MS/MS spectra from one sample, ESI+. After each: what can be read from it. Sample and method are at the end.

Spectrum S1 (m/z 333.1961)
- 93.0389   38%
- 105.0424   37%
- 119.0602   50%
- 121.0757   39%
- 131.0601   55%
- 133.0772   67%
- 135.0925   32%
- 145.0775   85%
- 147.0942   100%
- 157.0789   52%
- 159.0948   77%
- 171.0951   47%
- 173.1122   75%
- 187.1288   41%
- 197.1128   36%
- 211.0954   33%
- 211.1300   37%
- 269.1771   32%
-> By mass alone: 131.0601 C8H7N2+, 121.0757 C7H9N2+, 119.0602 C7H7N2+. No confident formula. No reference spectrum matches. RT = 3.8 min

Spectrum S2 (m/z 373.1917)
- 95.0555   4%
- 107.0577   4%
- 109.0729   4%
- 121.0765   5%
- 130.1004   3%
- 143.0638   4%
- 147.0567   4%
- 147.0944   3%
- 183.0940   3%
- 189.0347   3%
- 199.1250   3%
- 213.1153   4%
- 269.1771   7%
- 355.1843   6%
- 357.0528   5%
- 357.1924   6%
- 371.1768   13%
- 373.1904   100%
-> Tentative composition C24H25N2O2+. RT = 3.9 min

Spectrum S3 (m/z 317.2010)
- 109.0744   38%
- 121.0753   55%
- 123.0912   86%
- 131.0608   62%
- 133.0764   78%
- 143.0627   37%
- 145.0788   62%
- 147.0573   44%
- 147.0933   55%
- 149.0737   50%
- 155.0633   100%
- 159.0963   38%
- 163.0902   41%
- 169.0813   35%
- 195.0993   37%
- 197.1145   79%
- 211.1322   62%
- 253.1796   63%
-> By mass alone: 133.0764 C8H9N2+, 131.0608 C8H7N2+, 123.0912 C7H11N2+. No confident formula. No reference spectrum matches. RT = 3.9 min

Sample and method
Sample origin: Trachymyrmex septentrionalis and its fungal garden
Acquired on: impact HD
Material: fungus garden
Latitude and longitude as deposited: 39.71 N, 74.66 W
Extract: dichloromethane:methanol 2:1
Data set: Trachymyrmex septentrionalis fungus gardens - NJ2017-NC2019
